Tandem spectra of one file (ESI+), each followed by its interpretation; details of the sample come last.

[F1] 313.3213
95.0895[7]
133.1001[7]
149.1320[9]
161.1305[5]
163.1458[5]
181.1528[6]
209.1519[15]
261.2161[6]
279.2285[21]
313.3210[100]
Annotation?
Best ion formula, uncertain: C19H41N2O+. A better scan would help confirm this. RT = 5.8 min

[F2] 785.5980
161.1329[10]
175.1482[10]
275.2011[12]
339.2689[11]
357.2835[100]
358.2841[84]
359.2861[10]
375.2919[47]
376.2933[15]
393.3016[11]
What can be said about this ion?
The ion is C48H81O8+. RT = 5.9 min

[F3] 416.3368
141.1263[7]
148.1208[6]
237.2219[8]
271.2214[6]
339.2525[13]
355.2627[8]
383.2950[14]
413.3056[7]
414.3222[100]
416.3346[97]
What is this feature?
Best ion formula, uncertain: C23H46NO5+. RT = 5.4 min

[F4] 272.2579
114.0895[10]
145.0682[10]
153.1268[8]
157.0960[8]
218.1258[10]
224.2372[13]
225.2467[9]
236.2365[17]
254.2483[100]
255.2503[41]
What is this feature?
Best ion formula, uncertain: C16H34NO2+. A better scan would help confirm this. RT = 5.4 min.
Annotated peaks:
254.2483 = C16H32NO+
236.2365 = C16H30N+
224.2372 = C15H30N+

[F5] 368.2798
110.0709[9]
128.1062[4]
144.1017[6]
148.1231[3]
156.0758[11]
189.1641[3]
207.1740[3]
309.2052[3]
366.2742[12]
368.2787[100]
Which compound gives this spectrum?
Best ion formula, uncertain: C21H38NO4+. RT = 5.5 min

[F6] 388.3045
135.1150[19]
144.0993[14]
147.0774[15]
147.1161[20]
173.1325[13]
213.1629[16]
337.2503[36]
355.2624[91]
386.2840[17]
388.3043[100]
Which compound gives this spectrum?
Best ion formula, uncertain: C21H42NO5+. A better scan would help confirm this. Much of the strong signal is not assigned to this ion. RT = 5.5 min

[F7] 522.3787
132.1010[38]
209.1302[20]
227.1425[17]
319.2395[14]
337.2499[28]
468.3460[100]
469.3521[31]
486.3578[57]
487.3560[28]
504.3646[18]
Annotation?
Likely Leucocholic acid, CC(C)CC(NC(=O)CCC(C)C1CCC2C3C(O)CC4CC(O)CCC4(C)C3CC(O)C12C)C(=O)O or a close isomer (C30H51NO6, [M+H]+). Class: Steroids and steroid derivatives. RT = 5.4 min.
Candidates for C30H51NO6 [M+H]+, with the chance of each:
Leucocholic acid, CC(C)CC(NC(=O)CCC(C)C1CCC2C3C(O)CC4CC(O)CCC4(C)C3CC(O)C12C)C(=O)O: 0.31
Ile-CA, CCC(C)C(NC(=O)CCC(C)C1CCC2C3C(O)CC4CC(O)CCC4(C)C3CC(O)C12C)C(=O)O: 0.09
CC(CCC(=O)NCCCCCC(=O)O)C1CCC2C3C(O)CC4CC(O)CCC4(C)C3CC(O)C12C: 0.07
none of these: 0.53
Annotated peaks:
504.3646 = C30H50NO5+
486.3578 = C30H48NO4+
468.3460 = C30H46NO3+
227.1425 = C16H19O+
132.1010 = C6H14NO2+

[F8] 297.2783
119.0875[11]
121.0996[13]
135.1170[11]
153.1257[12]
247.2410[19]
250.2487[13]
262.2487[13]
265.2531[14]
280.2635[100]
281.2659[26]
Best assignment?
Best ion formula, uncertain: C19H37O2+. Possibly formed in the source. Much of the strong signal is not assigned to this ion. RT = 5.6 min

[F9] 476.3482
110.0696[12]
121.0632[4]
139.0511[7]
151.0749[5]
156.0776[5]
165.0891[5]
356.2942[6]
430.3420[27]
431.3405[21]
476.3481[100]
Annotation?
Best ion formula, uncertain: C27H46N3O4+. RT = 5.7 min.
Annotated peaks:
476.3481 = C27H46N3O4+ (precursor)
430.3420 = C26H44N3O2+
356.2942 = C24H38NO+
165.0891 = C8H11N3O+•
151.0749 = C9H11O2+
139.0511 = C6H7N2O2+
121.0632 = C6H7N3+•

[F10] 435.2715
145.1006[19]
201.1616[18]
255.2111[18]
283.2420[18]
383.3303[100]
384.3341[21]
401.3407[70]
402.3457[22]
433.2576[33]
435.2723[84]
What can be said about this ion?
Fragments with one fitting formula: 145.1006 C11H13+. RT = 5.8 min

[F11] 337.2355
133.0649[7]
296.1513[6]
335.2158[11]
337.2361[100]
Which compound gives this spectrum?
Best ion formula, uncertain: C18H34NaO4+. A better scan would help confirm this. RT = 5.8 min

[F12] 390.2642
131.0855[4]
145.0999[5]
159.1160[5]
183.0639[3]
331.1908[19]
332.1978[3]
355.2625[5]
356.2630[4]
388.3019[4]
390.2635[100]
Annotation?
Best ion formula, uncertain: C23H36NO4+. RT = 5.5 min.
Annotated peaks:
390.2635 = C23H36NO4+ (precursor)
332.1978 = C20H28O4+•
331.1908 = C20H27O4+
183.0639 = C9H11O4+
159.1160 = C12H15+
145.0999 = C11H13+
131.0855 = C10H11+

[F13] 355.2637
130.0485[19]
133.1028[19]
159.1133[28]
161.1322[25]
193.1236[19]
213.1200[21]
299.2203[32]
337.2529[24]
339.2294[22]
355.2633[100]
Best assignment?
Best ion formula, uncertain: C24H35O2+. RT = 5.7 min

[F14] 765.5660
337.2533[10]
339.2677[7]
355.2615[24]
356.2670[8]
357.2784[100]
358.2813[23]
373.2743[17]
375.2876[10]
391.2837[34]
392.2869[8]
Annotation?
Best ion formula, uncertain: C48H77O7+. RT = 5.6 min.
Annotated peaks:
391.2837 = C24H39O4+
375.2876 = C24H39O3+
373.2743 = C24H37O3+
357.2784 = C24H37O2+
355.2615 = C24H35O2+
339.2677 = C24H35O+
337.2533 = C24H33O+

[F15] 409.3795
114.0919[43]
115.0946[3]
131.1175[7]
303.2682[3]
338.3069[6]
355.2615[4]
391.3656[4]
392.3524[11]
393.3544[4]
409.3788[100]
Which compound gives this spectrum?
Likely formula C25H48N2O2 ([M+H]+, ion C25H49N2O2+). RT = 5.4 min.
Annotated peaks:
409.3788 = C25H49N2O2+ (precursor)
392.3524 = C25H46NO2+
391.3656 = C25H47N2O+
338.3069 = C21H40NO2+
131.1175 = C6H15N2O+
114.0919 = C6H12NO+

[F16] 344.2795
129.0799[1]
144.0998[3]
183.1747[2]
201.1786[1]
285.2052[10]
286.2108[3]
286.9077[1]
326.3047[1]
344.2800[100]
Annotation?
The ion is C19H38NO4+. Class: Fatty Acyls. A better scan would help confirm this. RT = 5.5 min.
Annotated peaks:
344.2800 = C19H38NO4+ (precursor)
285.2052 = C16H29O4+
183.1747 = C12H23O+

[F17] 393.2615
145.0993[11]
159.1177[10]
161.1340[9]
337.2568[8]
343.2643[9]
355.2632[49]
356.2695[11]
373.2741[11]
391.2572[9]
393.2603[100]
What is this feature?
Best ion formula, uncertain: C23H37O5+. This ion alone may not settle the call. RT = 5.4 min

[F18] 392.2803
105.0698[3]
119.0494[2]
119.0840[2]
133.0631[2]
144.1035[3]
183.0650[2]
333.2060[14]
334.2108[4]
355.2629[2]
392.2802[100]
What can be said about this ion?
Best ion formula, uncertain: C23H38NO4+. A better scan would help confirm this. RT = 5.8 min.
Annotated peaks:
392.2802 = C23H38NO4+ (precursor)
333.2060 = C20H29O4+
183.0650 = C9H11O4+
119.0494 = C8H7O+
105.0698 = C8H9+

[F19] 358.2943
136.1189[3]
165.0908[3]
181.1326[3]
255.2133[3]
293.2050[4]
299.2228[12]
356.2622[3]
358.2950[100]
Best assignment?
The ion is C20H40NO4+. A better scan would help confirm this. RT = 5.7 min

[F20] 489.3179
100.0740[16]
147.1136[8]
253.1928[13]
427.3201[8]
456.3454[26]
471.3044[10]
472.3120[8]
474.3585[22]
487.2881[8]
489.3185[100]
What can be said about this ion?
The ion is C27H46NaO6+. This ion alone may not settle the call. RT = 5.4 min

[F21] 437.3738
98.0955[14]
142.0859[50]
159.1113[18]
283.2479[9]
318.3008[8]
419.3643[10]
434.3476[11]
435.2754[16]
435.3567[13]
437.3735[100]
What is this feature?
Mass differences fit H2O to 419.3643. Fragments with one fitting formula: 98.0955 C6H12N+. RT = 5.6 min

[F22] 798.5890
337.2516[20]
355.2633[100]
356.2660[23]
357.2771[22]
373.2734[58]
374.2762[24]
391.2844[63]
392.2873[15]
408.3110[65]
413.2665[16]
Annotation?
Likely 7alpha-hydroxy-3-oxo-5beta-cholan-24-oate, CC(CCC(=O)O)C1CCC2C3C(O)CC4CC(=O)CCC4(C)C3CCC12C or a close isomer (C24H38O4, [2M+NH4]+). This ion alone may not settle the call. RT = 5.6 min.
Annotated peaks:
413.2665 = C26H37O4+
408.3110 = C24H42NO4+
391.2844 = C24H39O4+
373.2734 = C24H37O3+
357.2771 = C24H37O2+
355.2633 = C24H35O2+
337.2516 = C24H33O+

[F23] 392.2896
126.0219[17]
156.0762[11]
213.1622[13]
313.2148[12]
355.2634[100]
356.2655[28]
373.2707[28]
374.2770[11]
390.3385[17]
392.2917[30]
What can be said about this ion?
Ranked ion formulas (unconfirmed): C22H38N3O3+ (score 0.81, explains 68%). If right, neutral C22H37N3O3, [M+H]+. Assuming C22H38N3O3+: fragments: 313.2148 C21H29O2+, 213.1622 C16H21+, 156.0762 C6H10N3O2+. RT = 5.7 min

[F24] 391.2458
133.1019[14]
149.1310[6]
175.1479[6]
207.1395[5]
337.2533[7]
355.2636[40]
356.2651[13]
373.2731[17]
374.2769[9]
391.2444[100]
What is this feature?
Best ion formula, uncertain: C21H36NaO5+. RT = 5.7 min

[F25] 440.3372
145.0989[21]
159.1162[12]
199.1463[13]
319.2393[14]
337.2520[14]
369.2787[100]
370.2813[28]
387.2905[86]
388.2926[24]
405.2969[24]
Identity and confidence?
Likely Cholic Acid, Methyl Ester, COC(=O)CCC(C)C1CCC2C3C(O)CC4CC(O)CCC4(C)C3CC(O)C12C or a close isomer (C25H42O5, [M+NH4]+). Class: Steroids and steroid derivatives. RT = 5.9 min.
Candidates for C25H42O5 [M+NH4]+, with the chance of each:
Cholic Acid, Methyl Ester, COC(=O)CCC(C)C1CCC2C3C(O)CC4CC(O)CCC4(C)C3CC(O)C12C: 0.06
COC(=O)CCC(C)C1CC(O)C2C3C(O)CC4CC(O)CCC4(C)C3CCC12C: 0.04
none of these: 0.90
Annotated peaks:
405.2969 = C25H41O4+
387.2905 = C25H39O3+
369.2787 = C25H37O2+
337.2520 = C24H33O+
159.1162 = C12H15+

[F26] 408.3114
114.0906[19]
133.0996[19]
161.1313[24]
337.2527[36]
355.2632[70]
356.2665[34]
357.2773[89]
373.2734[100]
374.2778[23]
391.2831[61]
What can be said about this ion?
Likely 3a,7k-chenodeoxy-cholic-acid, CC(CCC(=O)O)C1CCC2C3C(=O)CC4CC(O)CCC4(C)C3CCC12C or a close isomer (C24H38O4, [M+NH4]+). Class: Steroids and steroid derivatives. RT = 5.6 min.
Candidates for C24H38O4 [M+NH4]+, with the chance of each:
3a,7k-chenodeoxy-cholic-acid, CC(CCC(=O)O)C1CCC2C3C(=O)CC4CC(O)CCC4(C)C3CCC12C: 0.46
CC(CCC(=O)O)C1CCC2C3CC(=O)C4CC(O)CCC4(C)C3CCC12C: 0.16
3beta-Hydroxy-11-oxo-5beta-cholan-24-oic Acid, CC(CCC(=O)O)C1CCC2C3CCC4CC(O)CCC4(C)C3C(=O)CC12C: 0.15
12alpha-hydroxy-3-oxo-5beta-cholan-24-oate, CC(CCC(=O)O)C1CCC2C3CCC4CC(=O)CCC4(C)C3CC(O)C12C: 0.08
none of these: 0.15
Annotated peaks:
391.2831 = C24H39O4+
373.2734 = C24H37O3+
355.2632 = C24H35O2+
337.2527 = C24H33O+
161.1313 = C12H17+

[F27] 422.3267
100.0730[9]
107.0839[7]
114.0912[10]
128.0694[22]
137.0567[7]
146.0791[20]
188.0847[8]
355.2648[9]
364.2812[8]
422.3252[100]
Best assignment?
Best ion formula, uncertain: C25H44NO4+. A better scan would help confirm this. RT = 5.7 min

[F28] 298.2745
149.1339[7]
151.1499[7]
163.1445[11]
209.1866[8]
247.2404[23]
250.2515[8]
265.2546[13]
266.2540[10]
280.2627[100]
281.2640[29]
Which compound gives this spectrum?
Likely formula C18H35NO2 ([M+H]+, ion C18H36NO2+). RT = 5.7 min.
Annotated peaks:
280.2627 = C18H34NO+
250.2515 = C17H32N+

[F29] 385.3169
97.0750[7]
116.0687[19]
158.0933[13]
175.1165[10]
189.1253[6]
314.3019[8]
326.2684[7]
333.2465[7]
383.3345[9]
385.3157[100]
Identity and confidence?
Tentatively C14:0 N-Acyl Arginine, CCCCCCCCCCCCCC(=O)NC(CCCN=C(N)N)C(=O)O or a related isomer (C20H40N4O3, [M+H]+). Class: Carboxylic acids and derivatives. RT = 5.6 min.
Candidates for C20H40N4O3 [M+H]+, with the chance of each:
C14:0 N-Acyl Arginine, CCCCCCCCCCCCCC(=O)NC(CCCN=C(N)N)C(=O)O: 0.11
none of these: 0.89
Annotated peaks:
385.3157 = C20H41N4O3+ (precursor)
326.2684 = C19H36NO3+
189.1253 = C11H15N3+•
97.0750 = C5H9N2+

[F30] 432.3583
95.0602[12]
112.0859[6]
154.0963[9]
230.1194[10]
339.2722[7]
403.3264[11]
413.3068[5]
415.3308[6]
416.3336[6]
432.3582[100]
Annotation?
Mass differences fit NH3 to 415.3308. Fragments with one fitting formula: 95.0602 C5H7N2+. RT = 5.5 min

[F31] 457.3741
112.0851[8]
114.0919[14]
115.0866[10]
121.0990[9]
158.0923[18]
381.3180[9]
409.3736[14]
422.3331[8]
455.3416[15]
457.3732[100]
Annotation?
The ion is C24H49N4O4+. A better scan would help confirm this. RT = 5.5 min

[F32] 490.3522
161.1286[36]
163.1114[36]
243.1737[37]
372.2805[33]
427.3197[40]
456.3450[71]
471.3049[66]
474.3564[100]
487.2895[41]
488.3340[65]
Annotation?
Best ion formula, uncertain: C29H48NO5+. RT = 5.4 min

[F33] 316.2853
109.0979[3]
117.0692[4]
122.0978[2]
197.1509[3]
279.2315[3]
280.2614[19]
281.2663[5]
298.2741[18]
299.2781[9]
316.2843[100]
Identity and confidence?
Likely formula C18H37NO3 ([M+H]+, ion C18H38NO3+). A better scan would help confirm this. RT = 5.6 min.
Annotated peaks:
316.2843 = C18H38NO3+ (precursor)
298.2741 = C18H36NO2+
280.2614 = C18H34NO+
117.0692 = C9H9+

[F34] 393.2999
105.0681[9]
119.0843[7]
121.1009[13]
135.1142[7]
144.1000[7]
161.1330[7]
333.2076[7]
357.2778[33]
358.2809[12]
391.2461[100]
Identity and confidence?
The ion is C24H41O4+. Much of the strong signal is not assigned to this ion. RT = 5.9 min

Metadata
Organism or sample type: Homo sapiens
Mass spectrometer: maXis
Study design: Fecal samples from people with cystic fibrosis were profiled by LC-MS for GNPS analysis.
Material: feces
Clinical group: cystic fibrosis
Study: CF Fecal study
